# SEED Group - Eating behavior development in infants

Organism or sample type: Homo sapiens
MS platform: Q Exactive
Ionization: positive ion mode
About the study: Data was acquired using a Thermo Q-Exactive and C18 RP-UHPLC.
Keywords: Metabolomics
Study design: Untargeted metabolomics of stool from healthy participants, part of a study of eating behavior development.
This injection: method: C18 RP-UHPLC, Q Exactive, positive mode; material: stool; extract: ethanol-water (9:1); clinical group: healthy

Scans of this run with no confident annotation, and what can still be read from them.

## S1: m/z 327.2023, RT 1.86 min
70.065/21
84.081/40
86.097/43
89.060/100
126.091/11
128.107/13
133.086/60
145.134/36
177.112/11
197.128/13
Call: Ion formula probably C15H27N4O4+. Estimated probability 0.69.
Peak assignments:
  70.065 C4H8N+
  84.081 C5H10N+
  86.097 C5H12N+
  126.091 C7H12NO+
  128.107 C7H14NO+
  145.134 C7H17N2O+
  197.128 C10H17N2O2+

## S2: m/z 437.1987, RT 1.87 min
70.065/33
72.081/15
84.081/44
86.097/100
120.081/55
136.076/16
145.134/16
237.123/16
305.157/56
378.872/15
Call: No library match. Candidate ion formulas, none certain: C15H29N6O9+ (96% of fragment height). Losses from the precursor: C5H8O4 to 305.157. By mass alone: 145.134 C7H17N2O+, 120.081 C8H10N+, 86.097 C5H12N+, 84.081 C5H10N+, 72.081 C4H10N+, 70.065 C4H8N+. Often a marker: 120.081 (phenylalanine immonium), 86.097 (leucine or isoleucine immonium), 84.081 (lysine or pipecolate immonium); isomers are possible.

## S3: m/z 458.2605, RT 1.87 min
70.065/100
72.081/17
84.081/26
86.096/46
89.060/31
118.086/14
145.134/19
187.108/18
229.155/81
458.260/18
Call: C19H40NO11+; most likely C19H39NO11 as [M+H]+. No structure assigned. Class: Carboxylic acids and derivatives. This scan alone may not settle the call. Estimated probability 0.71.
Peak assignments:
  70.065 C4H8N+
  72.081 C4H10N+
  84.081 C5H10N+
  86.096 C5H12N+
  89.060 C4H9O2+
  118.086 C5H12NO2+
  458.260 C19H40NO11+ precursor

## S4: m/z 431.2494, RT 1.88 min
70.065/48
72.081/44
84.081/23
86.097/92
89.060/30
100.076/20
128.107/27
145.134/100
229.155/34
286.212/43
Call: Ion formula probably C19H35N4O7+. This scan alone may not settle the call. Estimated probability 0.69.
Peak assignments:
  70.065 C4H8N+
  72.081 C4H10N+
  84.081 C5H10N+
  86.097 C5H12N+
  89.060 C4H9O2+
  100.076 C5H10NO+
  128.107 C7H14NO+
  145.134 C7H17N2O+
  229.155 C11H21N2O3+
  286.212 C14H28N3O3+

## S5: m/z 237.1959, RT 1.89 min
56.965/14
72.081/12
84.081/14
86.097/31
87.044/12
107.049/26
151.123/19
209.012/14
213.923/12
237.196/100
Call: Ion formula probably C14H25N2O+. Estimated probability 0.58.
Peak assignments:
  72.081 C4H10N+
  84.081 C5H10N+
  86.097 C5H12N+
  107.049 C7H7O+
  151.123 C9H15N2+ (C5H10O lost)
  237.196 C14H25N2O+ precursor

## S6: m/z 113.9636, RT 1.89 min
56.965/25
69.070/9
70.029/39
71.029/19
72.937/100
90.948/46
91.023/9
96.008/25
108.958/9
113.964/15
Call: Probably not a sample metabolite as such: iron adduct ion, FeC2H4NO+. Estimated probability 0.97.

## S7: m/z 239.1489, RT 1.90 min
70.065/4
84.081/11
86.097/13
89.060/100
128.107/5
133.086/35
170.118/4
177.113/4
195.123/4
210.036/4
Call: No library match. No formula scored well. By mass alone: 89.060 C4H9O2+, 86.097 C5H12N+, 84.081 C5H10N+. Often a marker: 89.060 (polyethylene glycol unit); isomers are possible.

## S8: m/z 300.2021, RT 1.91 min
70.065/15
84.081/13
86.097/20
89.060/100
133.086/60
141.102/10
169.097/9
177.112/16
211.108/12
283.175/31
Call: [M+NH4]+ of C12H26O7; best candidate, uncertain: Hexaethylene glycol, OCCOCCOCCOCCOCCOCCO. Class: Organooxygen compounds. Estimated probability 0.68.
Peak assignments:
  89.060 C4H9O2+
  283.175 C12H27O7+ (NH3 lost)
Structure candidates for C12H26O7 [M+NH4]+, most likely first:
  Hexaethylene glycol, OCCOCCOCCOCCOCCOCCO (0.68)
  other (0.32)

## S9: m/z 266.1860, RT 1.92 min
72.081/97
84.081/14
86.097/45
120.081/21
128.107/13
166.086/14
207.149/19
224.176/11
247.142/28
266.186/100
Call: C14H24N3O2+; most likely C14H20N2O2 as [M+NH4]+. No structure assigned. This scan alone may not settle the call. Estimated probability 0.77.
Peak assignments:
  72.081 C4H10N+
  84.081 C5H10N+
  86.097 C5H12N+
  120.081 C8H10N+
  128.107 C7H14NO+
  166.086 C9H12NO2+
  207.149 C12H19N2O+ (C2H5NO lost)
  224.176 C12H22N3O+ (C2H2O lost)
  266.186 C14H24N3O2+ precursor

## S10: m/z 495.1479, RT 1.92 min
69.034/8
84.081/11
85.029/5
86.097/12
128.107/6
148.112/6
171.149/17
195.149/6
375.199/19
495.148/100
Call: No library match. No formula scored well. By mass alone: 148.112 C10H14N+, 86.097 C5H12N+, 85.029 C4H5O2+, 84.081 C5H10N+, 69.034 C4H5O+. Often a marker: 86.097 (leucine or isoleucine immonium), 84.081 (lysine or pipecolate immonium); isomers are possible.

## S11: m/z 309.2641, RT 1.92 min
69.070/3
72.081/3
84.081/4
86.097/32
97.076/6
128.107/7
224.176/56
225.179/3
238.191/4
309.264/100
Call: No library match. Candidate ion formulas, none certain: C17H33N4O+ (95% of fragment height). By mass alone: 97.076 C5H9N2+, 86.097 C5H12N+, 84.081 C5H10N+. Often a marker: 86.097 (leucine or isoleucine immonium); isomers are possible.

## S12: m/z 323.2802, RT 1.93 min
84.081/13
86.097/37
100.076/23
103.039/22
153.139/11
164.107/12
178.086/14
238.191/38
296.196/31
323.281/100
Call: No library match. No formula scored well. By mass alone: 164.107 C10H14NO+, 153.139 C9H17N2+, 103.039 C4H7O3+, 86.097 C5H12N+, 84.081 C5H10N+. Often a marker: 86.097 (leucine or isoleucine immonium), 84.081 (lysine or pipecolate immonium); isomers are possible.

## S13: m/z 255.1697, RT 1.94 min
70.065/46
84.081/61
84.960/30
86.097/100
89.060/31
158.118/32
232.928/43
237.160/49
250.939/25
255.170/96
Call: Ion formula probably C13H23N2O3+. Estimated probability 0.85.
Peak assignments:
  70.065 C4H8N+
  84.081 C5H10N+
  86.097 C5H12N+
  158.118 C8H16NO2+ (C5H7NO lost)
  237.160 C13H21N2O2+ (H2O lost)
  255.170 C13H23N2O3+ precursor

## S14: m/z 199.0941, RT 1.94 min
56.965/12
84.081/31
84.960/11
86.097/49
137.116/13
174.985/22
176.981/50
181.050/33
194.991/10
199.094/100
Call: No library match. No formula scored well.

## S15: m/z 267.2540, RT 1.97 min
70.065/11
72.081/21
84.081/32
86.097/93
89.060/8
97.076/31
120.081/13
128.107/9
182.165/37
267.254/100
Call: C15H31N4+; most likely C15H30N4 as [M+H]+. No structure assigned. Estimated probability 0.71.
Peak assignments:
  70.065 C4H8N+
  72.081 C4H10N+
  84.081 C5H10N+
  86.097 C5H12N+
  97.076 C5H9N2+
  120.081 C8H10N+
  182.165 C10H20N3+ (C5H11N lost)
  267.254 C15H31N4+ precursor

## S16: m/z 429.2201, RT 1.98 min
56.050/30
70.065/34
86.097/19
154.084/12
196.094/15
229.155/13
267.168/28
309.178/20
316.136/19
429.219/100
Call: C18H34N2NaO8+; most likely C18H34N2O8 as [M+Na]+. No structure assigned. Estimated probability 0.75.
Peak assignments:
  56.050 C3H6N+
  70.065 C4H8N+
  86.097 C5H12N+
  154.084 C6H13NNaO2+
  196.094 C8H15NNaO3+
  229.155 C11H21N2O3+
  267.168 C12H24N2NaO3+
  309.178 C14H26N2NaO4+
  316.136 C12H23NNaO7+
  429.219 C18H34N2NaO8+ precursor

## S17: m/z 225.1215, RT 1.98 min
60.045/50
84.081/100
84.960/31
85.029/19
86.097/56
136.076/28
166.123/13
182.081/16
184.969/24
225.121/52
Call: Ion formula probably C9H18N2NaO3+. The call may need more than this one scan. Estimated probability 0.53.
Peak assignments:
  60.045 C2H6NO+
  84.081 C5H10N+
  85.029 C4H5O2+
  86.097 C5H12N+
  136.076 C8H10NO+ (CH8NNaO2 lost)
  225.121 C9H18N2NaO3+ precursor

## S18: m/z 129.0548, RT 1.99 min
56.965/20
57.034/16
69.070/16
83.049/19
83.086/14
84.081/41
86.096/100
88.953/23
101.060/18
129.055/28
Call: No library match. No formula scored well. Losses from the precursor: CO to 101.060, CH2O2 to 83.049. By mass alone: 83.049 C5H7O+, 69.070 C5H9+, 57.034 C3H5O+.

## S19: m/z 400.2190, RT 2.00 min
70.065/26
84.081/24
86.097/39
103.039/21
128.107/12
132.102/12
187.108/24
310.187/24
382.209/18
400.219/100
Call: Ion formula probably C17H30N5O6+. Estimated probability 0.82.
Peak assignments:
  70.065 C4H8N+
  84.081 C5H10N+
  86.097 C5H12N+
  103.039 C4H7O3+
  128.107 C7H14NO+
  132.102 C6H14NO2+
  187.108 C8H15N2O3+
  310.187 C14H24N5O3+ (C3H6O3 lost)
  382.209 C17H28N5O5+ (H2O lost)
  400.219 C17H30N5O6+ precursor

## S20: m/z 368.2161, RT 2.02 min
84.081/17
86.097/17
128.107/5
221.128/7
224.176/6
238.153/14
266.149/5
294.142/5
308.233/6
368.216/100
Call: Ion formula probably C16H31N3NaO5+. This scan alone may not settle the call. Estimated probability 0.58.
Peak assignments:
  84.081 C5H10N+
  86.097 C5H12N+
  128.107 C7H14NO+
  224.176 C12H22N3O+
  238.153 C10H21N3NaO2+
  294.142 C12H21N3NaO4+ (C4H10O lost)
  368.216 C16H31N3NaO5+ precursor
Structure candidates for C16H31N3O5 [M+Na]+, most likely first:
  CCCCCNC(=O)CNC(=O)CCNC(=O)C(O)C(C)(C)CO (0.17)
  CC(C)(CO)C(O)C(=O)NCCC(=O)NCCCN1CCOCC1 (0.08)
  other (0.75)

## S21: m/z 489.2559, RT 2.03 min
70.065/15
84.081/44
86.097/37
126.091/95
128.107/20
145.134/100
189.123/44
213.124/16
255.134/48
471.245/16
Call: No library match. Candidate ion formulas, none certain: C21H37N4O9+ (100% of fragment height). Losses from the precursor: H2O to 471.245. By mass alone: 86.097 C5H12N+, 84.081 C5H10N+, 70.065 C4H8N+. Often a marker: 86.097 (leucine or isoleucine immonium), 84.081 (lysine or pipecolate immonium); isomers are possible.

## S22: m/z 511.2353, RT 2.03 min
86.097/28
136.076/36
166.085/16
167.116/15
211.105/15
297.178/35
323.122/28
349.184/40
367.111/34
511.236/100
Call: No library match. No formula scored well. Losses from the precursor: C6H10O5 to 349.184. By mass alone: 136.076 C8H10NO+, 86.097 C5H12N+. Often a marker: 136.076 (tyrosine immonium), 86.097 (leucine or isoleucine immonium); isomers are possible.

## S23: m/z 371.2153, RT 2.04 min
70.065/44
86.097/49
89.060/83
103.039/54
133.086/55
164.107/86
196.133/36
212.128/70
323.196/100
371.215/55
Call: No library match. Candidate ion formulas, none certain: C18H31N2O6+ (97% of fragment height). The first would be C18H30N2O6 as [M+H]+. Under C18H31N2O6+: peaks explained: 323.196 C17H27N2O4+, 212.128 C11H18NO3+, 196.133 C11H18NO2+, 164.107 C10H14NO+, 103.039 C4H7O3+, 89.060 C4H9O2+, 86.097 C5H12N+, 70.065 C4H8N+.

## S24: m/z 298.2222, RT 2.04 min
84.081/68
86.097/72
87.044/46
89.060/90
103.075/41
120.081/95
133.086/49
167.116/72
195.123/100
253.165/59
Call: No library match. No formula scored well. Losses from the precursor: C2H7N to 253.165. By mass alone: 89.060 C4H9O2+, 87.044 C4H7O2+, 86.097 C5H12N+, 84.081 C5H10N+. Often a marker: 89.060 (polyethylene glycol unit), 86.097 (leucine or isoleucine immonium), 84.081 (lysine or pipecolate immonium); isomers are possible.

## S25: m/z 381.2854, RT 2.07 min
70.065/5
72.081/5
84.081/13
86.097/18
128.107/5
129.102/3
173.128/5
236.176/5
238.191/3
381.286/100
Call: Ion formula probably C20H37N4O3+. Estimated probability 0.61.
Peak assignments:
  70.065 C4H8N+
  72.081 C4H10N+
  84.081 C5H10N+
  86.097 C5H12N+
  128.107 C7H14NO+
  129.102 C6H13N2O+
  173.128 C8H17N2O2+
  236.176 C13H22N3O+
  238.191 C13H24N3O+
  381.286 C20H37N4O3+ precursor

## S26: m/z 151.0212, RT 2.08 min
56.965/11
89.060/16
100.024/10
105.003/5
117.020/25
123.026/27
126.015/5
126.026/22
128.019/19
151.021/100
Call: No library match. No formula scored well. Losses from the precursor: CO to 123.026.

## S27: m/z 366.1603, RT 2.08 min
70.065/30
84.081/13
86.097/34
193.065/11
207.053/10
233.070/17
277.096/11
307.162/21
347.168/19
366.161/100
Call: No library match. No formula scored well. By mass alone: 86.097 C5H12N+, 84.081 C5H10N+, 70.065 C4H8N+. Often a marker: 86.097 (leucine or isoleucine immonium), 84.081 (lysine or pipecolate immonium), 70.065 (proline immonium); isomers are possible.

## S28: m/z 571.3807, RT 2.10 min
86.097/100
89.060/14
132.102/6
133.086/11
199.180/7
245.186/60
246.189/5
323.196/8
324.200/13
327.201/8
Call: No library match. No formula scored well. By mass alone: 89.060 C4H9O2+, 86.097 C5H12N+. Often a marker: 86.097 (leucine or isoleucine immonium); isomers are possible.

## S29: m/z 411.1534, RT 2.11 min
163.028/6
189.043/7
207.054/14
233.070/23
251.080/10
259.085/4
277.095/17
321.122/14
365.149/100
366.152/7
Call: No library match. Candidate ion formulas, none certain: C14H27N4O8S+ (94% of fragment height). Losses from the precursor: CH2O2 to 365.149.

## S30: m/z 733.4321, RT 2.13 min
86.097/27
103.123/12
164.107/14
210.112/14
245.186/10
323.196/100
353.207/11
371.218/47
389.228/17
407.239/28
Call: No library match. Candidate ion formulas, none certain: C32H65N2O16+ (96% of fragment height). By mass alone: 103.123 C5H15N2+, 86.097 C5H12N+. Often a marker: 86.097 (leucine or isoleucine immonium); isomers are possible.

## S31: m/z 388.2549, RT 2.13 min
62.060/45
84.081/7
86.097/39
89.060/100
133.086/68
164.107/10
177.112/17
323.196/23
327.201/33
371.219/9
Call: The ion is C16H38NO9+. Class: Organooxygen compounds. This scan alone may not settle the call. Estimated probability 0.94.
Peak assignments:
  89.060 C4H9O2+
  164.107 C10H14NO+
  177.112 C8H17O4+
  327.201 C14H31O8+ (C2H7NO lost)

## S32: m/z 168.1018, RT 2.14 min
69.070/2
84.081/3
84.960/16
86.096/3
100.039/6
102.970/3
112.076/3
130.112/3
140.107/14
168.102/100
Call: C9H14NO2+; most likely C9H13NO2 as [M+H]+. No structure assigned. Estimated probability 0.72.
Peak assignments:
  69.070 C5H9+ (C4H5NO2 lost)
  84.081 C5H10N+ (C4H4O2 lost)
  86.096 C5H12N+ (C4H2O2 lost)
  100.039 C4H6NO2+ (C5H8 lost)
  112.076 C6H10NO+ (C3H4O lost)
  140.107 C8H14NO+ (CO lost)
  168.102 C9H14NO2+ precursor

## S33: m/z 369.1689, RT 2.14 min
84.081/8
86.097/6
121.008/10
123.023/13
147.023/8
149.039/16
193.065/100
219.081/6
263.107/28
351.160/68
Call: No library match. Candidate ion formulas, none certain: C16H26N4O4P+ (94% of fragment height). Losses from the precursor: H2O to 351.160. By mass alone: 86.097 C5H12N+, 84.081 C5H10N+.

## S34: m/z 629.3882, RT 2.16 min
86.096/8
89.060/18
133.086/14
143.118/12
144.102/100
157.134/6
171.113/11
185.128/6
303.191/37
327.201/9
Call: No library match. No formula scored well. By mass alone: 144.102 C7H14NO2+, 89.060 C4H9O2+, 86.096 C5H12N+. Often a marker: 89.060 (polyethylene glycol unit); isomers are possible.
